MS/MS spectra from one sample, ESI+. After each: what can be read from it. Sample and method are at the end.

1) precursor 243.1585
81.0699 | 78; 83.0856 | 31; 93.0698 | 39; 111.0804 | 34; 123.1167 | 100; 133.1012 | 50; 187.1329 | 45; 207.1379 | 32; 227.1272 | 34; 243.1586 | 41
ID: Ion C13H23O4+, likely [M+H]+ of C13H22O4; structure open. RT 175 s.
Ranked candidates for C13H22O4 [M+H]+: 0.13 O=C(CCCCCCCC1CO1)OCC1CO1 (in silico) | 0.87 none of these
Fragment ions: m/z 81.0699 C6H9+ | m/z 83.0856 C6H11+ | m/z 93.0698 C7H9+ | m/z 111.0804 C7H11O+ | m/z 123.1167 C9H15+ | m/z 133.1012 C10H13+ | m/z 187.1329 C10H19O3+ (loss of C3H4O) | m/z 207.1379 C13H19O2+ (loss of 2 H2O) | m/z 227.1272 C12H19O4+ (loss of CH4) | m/z 243.1586 C13H23O4+ (precursor)

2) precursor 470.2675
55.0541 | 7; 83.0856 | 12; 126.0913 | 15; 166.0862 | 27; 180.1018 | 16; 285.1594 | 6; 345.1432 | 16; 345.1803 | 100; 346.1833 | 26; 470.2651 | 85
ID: Low-mass fragments fit 83.0856 C6H11+, 55.0541 C4H7+. No formula scored well. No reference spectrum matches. RT 175 s.

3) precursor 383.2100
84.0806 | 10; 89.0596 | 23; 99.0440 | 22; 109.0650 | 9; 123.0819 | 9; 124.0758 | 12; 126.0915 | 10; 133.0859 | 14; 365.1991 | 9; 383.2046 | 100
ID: Precursor loses H2O to 365.1991. Low-mass fragments fit 89.0596 C4H9O2+, 84.0806 C5H10N+. Possible markers: 89.0596 (polyethylene glycol unit), 84.0806 (lysine or pipecolate immonium). No formula scored well. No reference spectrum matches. RT 176 s.

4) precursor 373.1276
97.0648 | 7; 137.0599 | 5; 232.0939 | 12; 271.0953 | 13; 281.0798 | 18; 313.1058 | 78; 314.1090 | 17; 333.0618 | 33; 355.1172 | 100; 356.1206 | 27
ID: Ion C20H21O7+, likely [M+H]+ of C20H20O7; structure open. RT 177 s.
Fragment ions: m/z 97.0648 C6H9O+ | m/z 137.0599 C8H9O2+ | m/z 271.0953 C16H15O4+ | m/z 281.0798 C17H13O4+ (loss of C3H8O3) | m/z 313.1058 C18H17O5+ (loss of C2H4O2) | m/z 355.1172 C20H19O6+ (loss of H2O)

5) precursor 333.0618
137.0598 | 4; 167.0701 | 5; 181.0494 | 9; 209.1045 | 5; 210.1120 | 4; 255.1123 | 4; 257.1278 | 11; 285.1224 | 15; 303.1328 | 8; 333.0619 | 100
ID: Ion formula C12H14N4NaO4S+; adduct and structure open. This ion alone may not settle the call. RT 179 s.

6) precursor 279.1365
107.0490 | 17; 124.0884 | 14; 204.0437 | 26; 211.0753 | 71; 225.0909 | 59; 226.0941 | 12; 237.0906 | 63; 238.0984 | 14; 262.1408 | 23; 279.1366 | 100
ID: [M+H]+ of C19H18O2; a weak lead is Oc1ccc2cc1Oc1ccc(cc1)CCC=CC=CC2 or something close to it. RT 179 s.
Ranked candidates for C19H18O2 [M+H]+: 0.38 Oc1ccc2cc1Oc1ccc(cc1)CCC=CC=CC2 | 0.03 Oc1ccc2cc1-c1cc(ccc1O)CCC=CC=CC2 | 0.59 none of these
Fragment ions: m/z 107.0490 C7H7O+ | m/z 211.0753 C14H11O2+ (loss of C5H8) | m/z 225.0909 C15H13O2+ (loss of C4H6) | m/z 237.0906 C16H13O2+ (loss of C3H6) | m/z 238.0984 C16H14O2+• | m/z 279.1366 C19H19O2+ (precursor)

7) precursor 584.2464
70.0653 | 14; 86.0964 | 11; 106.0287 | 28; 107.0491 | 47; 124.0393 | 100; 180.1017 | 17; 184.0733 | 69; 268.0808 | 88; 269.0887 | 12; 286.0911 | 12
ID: Low-mass fragments fit 86.0964 C5H12N+, 70.0653 C4H8N+. No formula scored well. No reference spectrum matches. RT 181 s.

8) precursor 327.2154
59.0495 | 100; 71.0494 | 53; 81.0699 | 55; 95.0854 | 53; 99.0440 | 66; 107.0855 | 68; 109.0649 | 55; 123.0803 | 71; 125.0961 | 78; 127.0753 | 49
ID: Ion C18H31O5+, likely [M+H]+ of C18H30O5; structure open. RT 181 s.
Fragment ions: m/z 59.0495 C3H7O+ | m/z 71.0494 C4H7O+ | m/z 81.0699 C6H9+ | m/z 95.0854 C7H11+ | m/z 99.0440 C5H7O2+ | m/z 107.0855 C8H11+ | m/z 109.0649 C7H9O+ | m/z 123.0803 C8H11O+ | m/z 127.0753 C7H11O2+

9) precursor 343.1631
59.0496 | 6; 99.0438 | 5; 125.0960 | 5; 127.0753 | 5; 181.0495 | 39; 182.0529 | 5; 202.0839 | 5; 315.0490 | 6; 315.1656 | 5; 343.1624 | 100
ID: Best ion formula, uncertain: C17H24N2NaO4+. This ion alone may not settle the call. RT 181 s.
Fragment ions: m/z 59.0496 C3H7O+ | m/z 99.0438 C5H7O2+ | m/z 127.0753 C7H11O2+ | m/z 181.0495 C9H9O4+ | m/z 202.0839 C10H13NNaO2+ | m/z 315.1656 C16H24N2NaO3+ (loss of CO) | m/z 343.1624 C17H24N2NaO4+ (precursor)

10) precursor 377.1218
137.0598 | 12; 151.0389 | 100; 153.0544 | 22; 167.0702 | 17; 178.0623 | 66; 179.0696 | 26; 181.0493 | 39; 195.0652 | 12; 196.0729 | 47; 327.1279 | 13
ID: Ion C19H21O8+, likely [M+H]+ of C19H20O8; structure open. RT 182 s.
Fragment ions: m/z 137.0598 C8H9O2+ | m/z 151.0389 C8H7O3+ | m/z 153.0544 C8H9O3+ | m/z 167.0702 C9H11O3+ | m/z 178.0623 C10H10O3+• | m/z 179.0696 C10H11O3+ | m/z 181.0493 C9H9O4+ | m/z 195.0652 C10H11O4+ | m/z 196.0729 C10H12O4+•

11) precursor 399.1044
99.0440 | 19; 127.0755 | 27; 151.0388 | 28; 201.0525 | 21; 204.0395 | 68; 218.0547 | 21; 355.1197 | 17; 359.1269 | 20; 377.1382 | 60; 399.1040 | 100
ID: No formula scored well. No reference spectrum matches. RT 182 s.

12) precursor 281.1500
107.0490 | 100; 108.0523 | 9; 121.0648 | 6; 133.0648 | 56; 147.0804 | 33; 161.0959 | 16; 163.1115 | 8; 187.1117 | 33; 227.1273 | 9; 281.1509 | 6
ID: Tentative formulas, best first: C14H21N2O4+ (94% of fragment height). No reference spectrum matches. RT 182 s.

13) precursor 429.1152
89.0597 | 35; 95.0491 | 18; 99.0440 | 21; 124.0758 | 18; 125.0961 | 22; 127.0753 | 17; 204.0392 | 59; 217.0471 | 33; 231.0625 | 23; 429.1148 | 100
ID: Low-mass fragments fit 89.0597 C4H9O2+. Possible markers: 89.0597 (polyethylene glycol unit). No formula scored well. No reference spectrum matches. RT 183 s.

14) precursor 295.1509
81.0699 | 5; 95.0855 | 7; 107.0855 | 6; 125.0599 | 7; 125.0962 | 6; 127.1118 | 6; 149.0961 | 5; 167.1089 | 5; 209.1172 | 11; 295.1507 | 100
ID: Reads as inorganic or metal-containing ion. A better scan would help confirm this. RT 183 s.

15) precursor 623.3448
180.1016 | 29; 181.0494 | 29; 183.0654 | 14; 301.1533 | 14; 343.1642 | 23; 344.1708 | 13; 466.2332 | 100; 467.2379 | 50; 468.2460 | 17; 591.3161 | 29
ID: Precursor loses CH4O to 591.3161. No formula scored well. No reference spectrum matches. RT 183 s.

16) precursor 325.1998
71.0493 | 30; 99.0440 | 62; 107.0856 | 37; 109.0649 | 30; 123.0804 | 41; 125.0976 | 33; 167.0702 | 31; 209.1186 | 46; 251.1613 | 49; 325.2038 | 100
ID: Low-mass fragments fit 107.0856 C8H11+. No formula scored well. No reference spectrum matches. RT 184 s.

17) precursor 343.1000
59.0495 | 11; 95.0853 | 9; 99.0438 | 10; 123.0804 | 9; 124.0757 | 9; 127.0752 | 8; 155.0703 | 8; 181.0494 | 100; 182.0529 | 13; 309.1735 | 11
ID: Low-mass fragments fit 95.0853 C7H11+, 59.0495 C3H7O+. No formula scored well. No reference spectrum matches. RT 185 s.

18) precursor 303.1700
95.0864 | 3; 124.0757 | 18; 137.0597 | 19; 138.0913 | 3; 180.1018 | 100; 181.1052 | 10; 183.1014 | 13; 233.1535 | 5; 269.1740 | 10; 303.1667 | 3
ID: Best ion formula, uncertain: C17H23N2O3+. RT 185 s.
Fragment ions: m/z 124.0757 C7H10NO+ | m/z 137.0597 C8H9O2+ | m/z 180.1018 C10H14NO2+ | m/z 183.1014 C10H15O3+ | m/z 233.1535 C15H21O2+ (loss of C2H2N2O) | m/z 303.1667 C17H23N2O3+ (precursor)

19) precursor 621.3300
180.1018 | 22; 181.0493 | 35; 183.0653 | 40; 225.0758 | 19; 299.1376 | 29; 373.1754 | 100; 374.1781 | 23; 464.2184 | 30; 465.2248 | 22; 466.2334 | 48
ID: Best ion formula, uncertain: C34H45N4O7+. RT 186 s.
Fragment ions: m/z 180.1018 C10H14NO2+ | m/z 181.0493 C9H9O4+ | m/z 299.1376 C17H19N2O3+ | m/z 373.1754 C20H25N2O5+ | m/z 464.2184 C26H30N3O5+ | m/z 465.2248 C28H33O6+ | m/z 466.2334 C26H32N3O5+

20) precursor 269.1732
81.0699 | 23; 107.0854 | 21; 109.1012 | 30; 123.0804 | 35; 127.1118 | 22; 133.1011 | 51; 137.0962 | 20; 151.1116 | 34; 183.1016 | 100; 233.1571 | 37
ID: Low-mass fragments fit 133.1011 C10H13+, 109.1012 C8H13+, 107.0854 C8H11+, 81.0699 C6H9+. No formula scored well. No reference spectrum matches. RT 186 s.

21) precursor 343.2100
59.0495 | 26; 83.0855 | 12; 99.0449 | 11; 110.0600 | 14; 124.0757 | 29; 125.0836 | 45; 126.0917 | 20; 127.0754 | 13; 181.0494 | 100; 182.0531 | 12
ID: Ion C18H31O6+, likely [M+H]+ of C18H30O6; structure open. RT 187 s.
Fragment ions: m/z 59.0495 C3H7O+ | m/z 83.0855 C6H11+ | m/z 99.0449 C5H7O2+ | m/z 127.0754 C7H11O2+ | m/z 181.0494 C9H9O4+

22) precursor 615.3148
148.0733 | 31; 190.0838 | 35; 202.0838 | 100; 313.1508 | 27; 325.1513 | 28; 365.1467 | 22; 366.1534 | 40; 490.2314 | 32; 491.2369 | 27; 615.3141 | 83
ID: [M+Na]+ of C33H44N4O6; best candidate, uncertain: Urobilinogen, CCC1=C(C)C(Cc2[nH]c(Cc3[nH]c(CC4NC(=O)C(C)=C4CC)c(C)c3CCC(=O)O)c(CCC(=O)O)c2C)NC1=O. RT 187 s.
Ranked candidates for C33H44N4O6 [M+Na]+: 0.63 Urobilinogen, CCC1=C(C)C(Cc2[nH]c(Cc3[nH]c(CC4NC(=O)C(C)=C4CC)c(C)c3CCC(=O)O)c(CCC(=O)O)c2C)NC1=O | 0.04 CCC1=C(C)C(Cc2[nH]c(Cc3[nH]c(CC4NC(=O)C(CC)=C4C)c(C)c3CCC(=O)O)c(CCC(=O)O)c2C)NC1=O | 0.33 none of these
Fragment ions: m/z 148.0733 C7H11NNaO+ | m/z 190.0838 C9H13NNaO2+ | m/z 202.0838 C10H13NNaO2+ | m/z 491.2369 C28H36NaO6+ | m/z 615.3141 C33H44N4NaO6+ (precursor)

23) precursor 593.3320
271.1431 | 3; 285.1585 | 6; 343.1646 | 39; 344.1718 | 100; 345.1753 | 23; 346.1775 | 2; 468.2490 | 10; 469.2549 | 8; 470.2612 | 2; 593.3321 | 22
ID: Ion C33H45N4O6+, likely [M+H]+ of C33H44N4O6; structure open. RT 187 s.
Ranked candidates for C33H44N4O6 [M+H]+: 0.16 CCC1=C(C)C(Cc2[nH]c(C=C3N=C(CC4NC(=O)C(C)C4CC)C(C)=C3CCC(=O)O)c(CCC(=O)O)c2C)NC1=O (in silico) | 0.84 none of these
Fragment ions: m/z 285.1585 C17H21N2O2+ | m/z 343.1646 C19H23N2O4+ | m/z 344.1718 C19H24N2O4+• | m/z 468.2490 C26H34N3O5+ | m/z 469.2549 C28H37O6+ | m/z 593.3321 C33H45N4O6+ (precursor)

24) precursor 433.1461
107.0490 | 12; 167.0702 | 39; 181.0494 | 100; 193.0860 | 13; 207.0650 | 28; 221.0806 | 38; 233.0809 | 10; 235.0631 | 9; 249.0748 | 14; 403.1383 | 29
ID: Ion C22H25O9+, likely [M+H]+ of C22H24O9; structure open. RT 188 s.
Fragment ions: m/z 107.0490 C7H7O+ | m/z 167.0702 C9H11O3+ | m/z 181.0494 C9H9O4+ | m/z 193.0860 C11H13O3+ | m/z 207.0650 C11H11O4+ | m/z 221.0806 C12H13O4+ | m/z 233.0809 C13H13O4+ | m/z 249.0748 C13H13O5+ | m/z 403.1383 C21H23O8+ (loss of CH2O)

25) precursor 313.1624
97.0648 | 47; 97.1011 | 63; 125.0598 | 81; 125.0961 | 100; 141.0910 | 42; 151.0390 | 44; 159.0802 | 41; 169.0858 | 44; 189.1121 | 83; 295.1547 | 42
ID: Best ion formula, uncertain: C16H25O6+. RT 189 s.
Fragment ions: m/z 97.0648 C6H9O+ | m/z 97.1011 C7H13+ | m/z 125.0598 C7H9O2+ | m/z 141.0910 C8H13O2+ | m/z 151.0390 C8H7O3+ | m/z 159.0802 C11H11O+ | m/z 169.0858 C9H13O3+ | m/z 189.1121 C9H17O4+ | m/z 295.1547 C16H23O5+ (loss of H2O)

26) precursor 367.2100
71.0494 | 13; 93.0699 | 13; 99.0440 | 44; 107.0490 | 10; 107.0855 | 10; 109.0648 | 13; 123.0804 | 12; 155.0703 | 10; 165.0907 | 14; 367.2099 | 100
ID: Low-mass fragments fit 107.0855 C8H11+, 93.0699 C7H9+. No formula scored well. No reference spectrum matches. RT 190 s.

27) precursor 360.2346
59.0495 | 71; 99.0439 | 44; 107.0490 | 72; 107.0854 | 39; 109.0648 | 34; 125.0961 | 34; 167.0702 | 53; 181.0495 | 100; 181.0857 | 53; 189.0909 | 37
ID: Low-mass fragments fit 107.0854 C8H11+, 59.0495 C3H7O+. No formula scored well. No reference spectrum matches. RT 190 s.

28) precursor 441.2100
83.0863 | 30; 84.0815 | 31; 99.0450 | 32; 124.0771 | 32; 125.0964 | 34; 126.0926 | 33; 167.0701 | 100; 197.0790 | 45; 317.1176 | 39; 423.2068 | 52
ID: Low-mass fragments fit 99.0450 C5H7O2+, 84.0815 C5H10N+, 83.0863 C6H11+. Possible markers: 84.0815 (lysine or pipecolate immonium). No formula scored well. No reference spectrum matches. RT 191 s.

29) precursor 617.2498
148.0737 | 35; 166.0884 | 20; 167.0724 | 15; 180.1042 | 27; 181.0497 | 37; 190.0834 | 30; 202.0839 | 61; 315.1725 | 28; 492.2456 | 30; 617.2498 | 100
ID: No formula scored well. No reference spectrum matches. RT 191 s.

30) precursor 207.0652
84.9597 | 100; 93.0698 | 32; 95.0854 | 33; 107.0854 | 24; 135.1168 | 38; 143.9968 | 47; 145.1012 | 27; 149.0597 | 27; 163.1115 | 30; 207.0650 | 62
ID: Best ion formula, uncertain: C11H11O4+. RT 192 s.

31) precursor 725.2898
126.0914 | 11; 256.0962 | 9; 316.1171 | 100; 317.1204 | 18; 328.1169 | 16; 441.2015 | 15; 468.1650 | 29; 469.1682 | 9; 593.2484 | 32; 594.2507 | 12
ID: Precursor loses C5H8O4 to 593.2484. No formula scored well. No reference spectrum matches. RT 194 s.

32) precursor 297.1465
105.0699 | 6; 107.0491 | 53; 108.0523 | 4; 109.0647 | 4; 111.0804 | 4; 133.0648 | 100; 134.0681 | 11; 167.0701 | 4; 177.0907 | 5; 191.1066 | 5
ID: Best ion formula, uncertain: C19H21O3+. A better scan would help confirm this. RT 195 s.
Fragment ions: m/z 105.0699 C8H9+ | m/z 107.0491 C7H7O+ | m/z 109.0647 C7H9O+ | m/z 111.0804 C7H11O+ | m/z 133.0648 C9H9O+ | m/z 167.0701 C9H11O3+ | m/z 177.0907 C11H13O2+ | m/z 191.1066 C12H15O2+

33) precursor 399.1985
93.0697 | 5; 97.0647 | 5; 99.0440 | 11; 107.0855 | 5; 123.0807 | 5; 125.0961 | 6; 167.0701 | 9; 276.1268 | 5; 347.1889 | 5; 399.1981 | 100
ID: Low-mass fragments fit 107.0855 C8H11+, 93.0697 C7H9+. No formula scored well. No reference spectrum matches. RT 196 s.

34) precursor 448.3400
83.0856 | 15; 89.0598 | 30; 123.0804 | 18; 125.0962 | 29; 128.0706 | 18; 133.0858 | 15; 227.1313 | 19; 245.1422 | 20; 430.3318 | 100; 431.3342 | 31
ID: Best ion formula, uncertain: C27H46NO4+. RT 196 s.
Fragment ions: m/z 83.0856 C6H11+ | m/z 123.0804 C8H11O+ | m/z 128.0706 C6H10NO2+ | m/z 227.1313 C15H17NO+• | m/z 245.1422 C15H19NO2+• | m/z 430.3318 C27H44NO3+ (loss of H2O)

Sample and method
Organism or sample type: Homo sapiens
Mass spectrometer: Q Exactive
Preparation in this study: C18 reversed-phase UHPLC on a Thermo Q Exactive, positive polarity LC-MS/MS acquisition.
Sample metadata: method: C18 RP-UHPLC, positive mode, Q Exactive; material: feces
Study: ONR HumanStudy
